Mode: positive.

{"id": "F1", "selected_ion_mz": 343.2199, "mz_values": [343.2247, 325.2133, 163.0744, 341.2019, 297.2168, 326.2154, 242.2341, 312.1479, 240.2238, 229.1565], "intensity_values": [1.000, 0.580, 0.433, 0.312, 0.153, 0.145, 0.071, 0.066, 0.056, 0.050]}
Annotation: Best ion formula, uncertain: C20H32NaO3+. A better scan would help confirm this. Estimated probability 0.73. Retention time: 367 s.
Peaks:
343.2247 C20H32NaO3+ (precursor)
325.2133 C20H30NaO2+ (loss of H2O)
297.2168 C19H30NaO+ (loss of CH2O2)

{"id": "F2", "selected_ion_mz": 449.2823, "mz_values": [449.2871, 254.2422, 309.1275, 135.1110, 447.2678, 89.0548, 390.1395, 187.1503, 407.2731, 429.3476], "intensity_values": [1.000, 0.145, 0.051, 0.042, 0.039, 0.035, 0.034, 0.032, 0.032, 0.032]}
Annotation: Mass differences fit C2H2O to 407.2731. Fragments with one fitting formula: 135.1110 C5H15N2O2+. Formula: undetermined. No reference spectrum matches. Retention time: 367 s.

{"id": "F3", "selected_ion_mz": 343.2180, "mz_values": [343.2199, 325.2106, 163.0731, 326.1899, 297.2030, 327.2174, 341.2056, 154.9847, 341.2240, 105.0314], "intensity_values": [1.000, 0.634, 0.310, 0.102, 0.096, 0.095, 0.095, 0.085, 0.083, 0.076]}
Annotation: Mass differences fit NH3 to 326.1899. Formula candidates: C15H32N2NaO5+, score 0.50. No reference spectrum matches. Retention time: 369 s.

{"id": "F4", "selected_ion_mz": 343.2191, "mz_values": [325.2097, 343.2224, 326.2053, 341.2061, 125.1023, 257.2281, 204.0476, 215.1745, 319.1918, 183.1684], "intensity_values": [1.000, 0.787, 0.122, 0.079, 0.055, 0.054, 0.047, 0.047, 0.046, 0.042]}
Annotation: Mass differences fit H2O to 325.2097. Formula candidates: C17H31N2O5+, score 0.17. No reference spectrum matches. Retention time: 370 s.

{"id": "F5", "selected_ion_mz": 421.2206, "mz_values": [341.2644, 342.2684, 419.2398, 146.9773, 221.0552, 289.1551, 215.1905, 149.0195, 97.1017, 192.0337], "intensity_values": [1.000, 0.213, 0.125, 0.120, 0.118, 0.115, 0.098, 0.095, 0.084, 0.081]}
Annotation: Mass differences fit SO3 to 341.2644. Fragments with one fitting formula: 97.1017 C7H13+. Formula: undetermined. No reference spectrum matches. Retention time: 371 s.

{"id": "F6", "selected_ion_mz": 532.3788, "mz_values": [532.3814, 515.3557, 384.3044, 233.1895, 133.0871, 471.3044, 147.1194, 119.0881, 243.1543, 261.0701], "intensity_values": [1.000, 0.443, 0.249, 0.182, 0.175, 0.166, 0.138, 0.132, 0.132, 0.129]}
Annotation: Mass differences fit NH3 to 515.3557. Formula: undetermined. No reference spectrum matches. Retention time: 372 s.

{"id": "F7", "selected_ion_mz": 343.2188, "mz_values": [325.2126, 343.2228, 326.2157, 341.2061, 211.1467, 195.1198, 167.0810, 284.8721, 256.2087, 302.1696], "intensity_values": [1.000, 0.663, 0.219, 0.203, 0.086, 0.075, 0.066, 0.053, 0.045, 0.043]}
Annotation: Formula candidates: C17H31N2O5+, score 0.08. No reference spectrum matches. Retention time: 372 s.

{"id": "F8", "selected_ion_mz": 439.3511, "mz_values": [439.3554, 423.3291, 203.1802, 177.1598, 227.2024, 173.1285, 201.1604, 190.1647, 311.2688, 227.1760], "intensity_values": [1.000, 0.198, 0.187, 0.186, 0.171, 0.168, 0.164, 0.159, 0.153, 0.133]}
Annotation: Best ion formula, uncertain: C30H47O2+. A better scan would help confirm this. Retention time: 374 s.

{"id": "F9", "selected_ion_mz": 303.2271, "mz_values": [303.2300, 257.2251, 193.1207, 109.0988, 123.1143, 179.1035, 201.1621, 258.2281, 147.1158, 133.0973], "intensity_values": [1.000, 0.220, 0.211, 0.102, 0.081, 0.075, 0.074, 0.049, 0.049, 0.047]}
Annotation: Likely formula C20H30O2 ([M+H]+, ion C20H31O2+). Estimated probability 0.71. Retention time: 375 s.
Peaks:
303.2300 C20H31O2+ (precursor)
257.2251 C19H29+ (loss of CH2O2)
201.1621 C15H21+
193.1207 C12H17O2+
147.1158 C11H15+

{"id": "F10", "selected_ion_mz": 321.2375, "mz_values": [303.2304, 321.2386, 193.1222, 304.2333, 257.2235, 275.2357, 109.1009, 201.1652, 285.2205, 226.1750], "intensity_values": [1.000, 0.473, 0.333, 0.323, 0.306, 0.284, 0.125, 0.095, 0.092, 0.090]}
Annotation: Mass differences fit CH2O2 + H2O to 257.2235. Formula candidates: C15H33N2O5+, score 0.89. Top candidate: [M+H]+ of C15H32N2O5. Assuming C15H33N2O5+: fragments: 303.2304 C15H31N2O4+, 275.2357 C14H31N2O3+, 257.2235 C14H29N2O2+, 193.1222 C12H17O2+, 109.1009 C8H13+. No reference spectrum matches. Retention time: 375 s.

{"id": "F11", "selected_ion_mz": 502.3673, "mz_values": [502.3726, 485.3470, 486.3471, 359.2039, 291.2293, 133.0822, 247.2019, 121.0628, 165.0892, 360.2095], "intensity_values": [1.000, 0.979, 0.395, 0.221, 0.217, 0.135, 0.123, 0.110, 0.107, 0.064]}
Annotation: Best ion formula, uncertain: C27H52NO7+. A better scan would help confirm this. Estimated probability 0.72. Retention time: 391 s.
Peaks:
502.3726 C27H52NO7+ (precursor)
486.3471 C26H48NO7+ (loss of CH4)
485.3470 C27H49O7+ (loss of NH3)
359.2039 C18H31O7+
165.0892 C10H13O2+
121.0628 C8H9O+

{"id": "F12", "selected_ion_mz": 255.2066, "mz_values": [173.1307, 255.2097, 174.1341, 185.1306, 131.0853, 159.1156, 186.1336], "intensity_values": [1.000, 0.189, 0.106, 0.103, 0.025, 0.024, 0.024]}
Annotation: Formula candidates: C14H27N2O2+, score 0.73. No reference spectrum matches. Retention time: 392 s.

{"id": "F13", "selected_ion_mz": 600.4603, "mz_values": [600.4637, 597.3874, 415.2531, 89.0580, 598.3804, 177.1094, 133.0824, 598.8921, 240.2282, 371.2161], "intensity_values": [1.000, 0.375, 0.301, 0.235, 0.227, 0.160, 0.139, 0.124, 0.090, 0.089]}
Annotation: Best ion formula, uncertain: C30H66NO10+. A better scan would help confirm this. Retention time: 394 s.

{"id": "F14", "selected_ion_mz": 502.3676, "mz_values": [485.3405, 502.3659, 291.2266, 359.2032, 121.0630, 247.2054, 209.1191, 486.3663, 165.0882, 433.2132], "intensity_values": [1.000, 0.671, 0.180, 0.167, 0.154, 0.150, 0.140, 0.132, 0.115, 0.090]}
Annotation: Mass differences fit NH3 to 485.3405. Formula candidates: C26H52N3O4S+, score 0.23. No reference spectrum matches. Retention time: 395 s.

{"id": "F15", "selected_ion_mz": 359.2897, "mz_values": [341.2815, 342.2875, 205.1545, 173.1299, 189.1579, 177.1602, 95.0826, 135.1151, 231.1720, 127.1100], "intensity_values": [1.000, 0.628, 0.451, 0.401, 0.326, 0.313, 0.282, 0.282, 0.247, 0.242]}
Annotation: Best ion formula, uncertain: C24H39O2+. A better scan would help confirm this. Estimated probability 0.55. Retention time: 396 s.
Peaks:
341.2815 C24H37O+ (loss of H2O)
231.1720 C16H23O+
135.1151 C10H15+
127.1100 C8H15O+

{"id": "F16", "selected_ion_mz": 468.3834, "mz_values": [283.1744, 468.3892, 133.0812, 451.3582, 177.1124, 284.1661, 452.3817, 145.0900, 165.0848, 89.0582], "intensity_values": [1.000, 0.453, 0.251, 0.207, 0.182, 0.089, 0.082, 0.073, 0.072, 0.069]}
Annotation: Likely formula C24H50O7 ([M+NH4]+, ion C24H54NO7+). Likely class: Organooxygen compounds. A better scan would help confirm this. Estimated probability 0.89. Retention time: 396 s.
Peaks:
468.3892 C24H54NO7+ (precursor)
451.3582 C24H51O7+ (loss of NH3)
283.1744 C12H27O7+
Ranked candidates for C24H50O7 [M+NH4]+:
Hexaethylene glycol monododecyl ether, CCCCCCCCCCCCOCCOCCOCCOCCOCCOCCO 0.41
CCCCCCCCCCC(C)OCCOCCOCCOCCOCCOCCO (in silico) 0.04
CCCCCCCC(CCCC)OCCOCCOCCOCCOCCOCCO 0.03
none of these 0.52

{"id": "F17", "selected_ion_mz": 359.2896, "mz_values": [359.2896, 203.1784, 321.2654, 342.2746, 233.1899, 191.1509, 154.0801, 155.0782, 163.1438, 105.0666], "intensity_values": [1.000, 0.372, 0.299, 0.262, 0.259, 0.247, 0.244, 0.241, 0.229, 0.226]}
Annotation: Best ion formula, uncertain: C24H39O2+. A better scan would help confirm this. Some main peaks are unassigned, so the spectrum may be mixed. Retention time: 397 s.

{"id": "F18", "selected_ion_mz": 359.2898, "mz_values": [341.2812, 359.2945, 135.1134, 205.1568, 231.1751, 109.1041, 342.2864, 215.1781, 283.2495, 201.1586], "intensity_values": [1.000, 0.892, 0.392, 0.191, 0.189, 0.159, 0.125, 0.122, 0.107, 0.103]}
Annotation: Composition C24H39O2+; not identified further. A better scan would help confirm this. Estimated probability 0.94. Retention time: 405 s.
Peaks:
359.2945 C24H39O2+ (precursor)
341.2812 C24H37O+ (loss of H2O)
231.1751 C16H23O+
215.1781 C16H23+
205.1568 C14H21O+

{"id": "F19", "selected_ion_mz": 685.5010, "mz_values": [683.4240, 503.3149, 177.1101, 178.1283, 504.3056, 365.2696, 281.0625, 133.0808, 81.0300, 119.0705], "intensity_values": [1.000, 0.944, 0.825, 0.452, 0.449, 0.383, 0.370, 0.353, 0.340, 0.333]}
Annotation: Best ion formula, uncertain: C35H73O12+. A better scan would help confirm this. Some main peaks are unassigned, so the spectrum may be mixed. Retention time: 413 s.

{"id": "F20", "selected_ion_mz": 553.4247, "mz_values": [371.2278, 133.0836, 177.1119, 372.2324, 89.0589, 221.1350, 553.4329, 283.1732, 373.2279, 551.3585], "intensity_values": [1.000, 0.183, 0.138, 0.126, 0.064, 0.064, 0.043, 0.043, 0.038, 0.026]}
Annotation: Best ion formula, uncertain: C29H61O9+. A better scan would help confirm this. Estimated probability 0.59. Retention time: 414 s.
Peaks:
553.4329 C29H61O9+ (precursor)
371.2278 C16H35O9+
283.1732 C12H27O7+
177.1119 C8H17O4+
89.0589 C4H9O2+
Ranked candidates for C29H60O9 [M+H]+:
CCCCCCCCCCCCCOCCOCCOCCOCCOCCOCCOCCOCCO 0.19
CC(C)CCCCCCCCCCOCCOCCOCCOCCOCCOCCOCCOCCO 0.03
none of these 0.78

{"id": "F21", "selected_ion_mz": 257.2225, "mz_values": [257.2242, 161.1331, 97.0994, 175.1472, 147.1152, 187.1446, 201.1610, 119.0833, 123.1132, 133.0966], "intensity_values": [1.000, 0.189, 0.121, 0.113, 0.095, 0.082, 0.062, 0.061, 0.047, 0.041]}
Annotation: Mass differences fit C4H8 to 201.1610. Fragments with one fitting formula: 97.0994 C7H13+. Formula candidates: C14H29N2O2+, score 0.28. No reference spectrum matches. Retention time: 420 s.

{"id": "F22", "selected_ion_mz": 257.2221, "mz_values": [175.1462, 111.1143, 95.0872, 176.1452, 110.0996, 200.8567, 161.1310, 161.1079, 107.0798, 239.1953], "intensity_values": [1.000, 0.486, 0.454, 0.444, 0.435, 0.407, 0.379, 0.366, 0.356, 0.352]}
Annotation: Fragments with one fitting formula: 107.0798 C3H11N2O2+, 95.0872 C7H11+. Formula: undetermined. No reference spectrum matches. Retention time: 422 s.

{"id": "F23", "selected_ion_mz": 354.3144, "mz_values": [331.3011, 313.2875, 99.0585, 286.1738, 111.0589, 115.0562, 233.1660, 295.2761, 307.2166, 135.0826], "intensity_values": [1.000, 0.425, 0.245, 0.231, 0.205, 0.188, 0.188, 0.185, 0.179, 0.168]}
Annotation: Best ion formula, uncertain: C23H41NNa+. Another ion of the same compound would help confirm this. Some main peaks are unassigned, so the spectrum may be mixed. Retention time: 422 s.

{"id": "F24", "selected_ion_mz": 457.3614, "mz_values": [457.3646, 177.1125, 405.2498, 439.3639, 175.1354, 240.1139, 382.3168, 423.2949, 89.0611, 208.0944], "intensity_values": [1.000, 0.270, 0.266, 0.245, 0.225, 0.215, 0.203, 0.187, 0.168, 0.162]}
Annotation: Best ion formula, uncertain: C30H49O3+. A better scan would help confirm this. Some main peaks are unassigned, so the spectrum may be mixed. Retention time: 427 s.

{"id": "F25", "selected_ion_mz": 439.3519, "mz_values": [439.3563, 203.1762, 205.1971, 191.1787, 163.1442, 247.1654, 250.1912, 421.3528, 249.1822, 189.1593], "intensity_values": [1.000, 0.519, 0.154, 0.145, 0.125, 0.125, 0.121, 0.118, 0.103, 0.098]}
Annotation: Best ion formula, uncertain: C30H47O2+. A better scan would help confirm this. Retention time: 428 s.

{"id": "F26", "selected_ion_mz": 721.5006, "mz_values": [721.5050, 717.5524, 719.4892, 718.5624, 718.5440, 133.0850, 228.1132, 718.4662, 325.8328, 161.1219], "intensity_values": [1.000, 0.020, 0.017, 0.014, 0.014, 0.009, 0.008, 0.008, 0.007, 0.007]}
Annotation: Best ion formula, uncertain: C36H74NaO12+. Another ion of the same compound would help confirm this. Retention time: 430 s.

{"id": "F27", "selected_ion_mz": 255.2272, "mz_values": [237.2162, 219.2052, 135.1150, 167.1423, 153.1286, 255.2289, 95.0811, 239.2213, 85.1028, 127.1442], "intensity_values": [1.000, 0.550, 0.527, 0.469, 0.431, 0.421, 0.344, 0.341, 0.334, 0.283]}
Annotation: Mass differences fit H2O to 237.2162, 2 H2O to 219.2052. Formula: undetermined. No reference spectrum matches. Retention time: 430 s.

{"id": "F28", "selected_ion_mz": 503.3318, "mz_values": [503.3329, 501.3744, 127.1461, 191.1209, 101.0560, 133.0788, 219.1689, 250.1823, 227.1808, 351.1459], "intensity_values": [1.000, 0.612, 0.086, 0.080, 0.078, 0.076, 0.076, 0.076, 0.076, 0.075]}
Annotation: Fragments with one fitting formula: 127.1461 C9H19+. Formula: undetermined. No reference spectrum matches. Retention time: 432 s.

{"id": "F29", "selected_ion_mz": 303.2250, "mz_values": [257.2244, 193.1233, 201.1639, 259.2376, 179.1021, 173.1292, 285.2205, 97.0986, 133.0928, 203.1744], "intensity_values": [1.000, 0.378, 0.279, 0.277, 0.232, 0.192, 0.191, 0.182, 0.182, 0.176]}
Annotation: Mass differences fit CO2 to 259.2376. Formula candidates: C15H31N2O4+, score 0.10. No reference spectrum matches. Retention time: 434 s.

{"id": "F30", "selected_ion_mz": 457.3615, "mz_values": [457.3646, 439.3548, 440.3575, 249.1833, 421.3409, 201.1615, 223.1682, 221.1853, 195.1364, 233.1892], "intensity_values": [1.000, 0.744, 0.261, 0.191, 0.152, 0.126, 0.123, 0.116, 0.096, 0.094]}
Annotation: Best ion formula, uncertain: C30H49O3+. A better scan would help confirm this. Estimated probability 0.90. Retention time: 434 s.
Peaks:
457.3646 C30H49O3+ (precursor)
439.3548 C30H47O2+ (loss of H2O)
249.1833 C16H25O2+
233.1892 C16H25O+
223.1682 C14H23O2+
201.1615 C15H21+
195.1364 C12H19O2+
Ranked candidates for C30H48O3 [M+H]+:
Isomangiferolic acid, CC(=CCCC(C)C1CCC2(C)C3CCC4C(C)(C)C(O)CCC45CC35CCC12C)C(=O)O 0.07
C=C(C)C1CCC2(C)C(CCC3C4C5OCC4(CCC5(C)C)CCC32C)C1(C)CCC(=O)O 0.04
none of these 0.89

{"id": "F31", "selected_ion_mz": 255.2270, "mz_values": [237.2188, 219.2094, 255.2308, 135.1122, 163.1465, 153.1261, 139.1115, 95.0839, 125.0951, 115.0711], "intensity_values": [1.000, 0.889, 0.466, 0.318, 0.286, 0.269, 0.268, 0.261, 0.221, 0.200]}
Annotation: Formula: undetermined. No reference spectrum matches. Retention time: 435 s.

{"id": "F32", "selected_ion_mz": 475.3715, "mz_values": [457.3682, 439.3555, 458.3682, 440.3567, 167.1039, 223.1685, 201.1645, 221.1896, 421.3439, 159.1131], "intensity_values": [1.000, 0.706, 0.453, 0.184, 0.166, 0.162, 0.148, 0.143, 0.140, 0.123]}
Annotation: Formula candidates: C25H51N2O6+, score 0.15. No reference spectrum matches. Retention time: 435 s.

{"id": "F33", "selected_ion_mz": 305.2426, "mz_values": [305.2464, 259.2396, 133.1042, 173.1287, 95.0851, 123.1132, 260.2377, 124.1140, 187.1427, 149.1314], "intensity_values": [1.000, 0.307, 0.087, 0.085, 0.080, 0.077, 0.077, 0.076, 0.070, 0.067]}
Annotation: Mass differences fit CH2O2 to 259.2396. Formula candidates: C15H33N2O4+, score 0.52. Top candidate: [M+H]+ of C15H32N2O4. Assuming C15H33N2O4+: assigned ions: 259.2396 C14H31N2O2+, 187.1427 C9H19N2O2+, 173.1287 C8H17N2O2+, 149.1314 C11H17+, 95.0851 C7H11+. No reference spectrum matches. Retention time: 436 s.

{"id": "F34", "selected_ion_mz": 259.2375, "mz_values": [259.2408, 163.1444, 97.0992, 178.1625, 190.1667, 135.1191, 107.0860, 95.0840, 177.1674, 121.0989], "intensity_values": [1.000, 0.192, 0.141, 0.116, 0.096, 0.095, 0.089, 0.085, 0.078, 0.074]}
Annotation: Fragments with one fitting formula: 97.0992 C7H13+. Formula: undetermined. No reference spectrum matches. Retention time: 436 s.

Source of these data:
Source: Homo sapiens
Instrument: maXis
Preparation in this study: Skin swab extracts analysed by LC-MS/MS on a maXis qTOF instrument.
Material: skin swab extract
Data set: skin swabs
Repository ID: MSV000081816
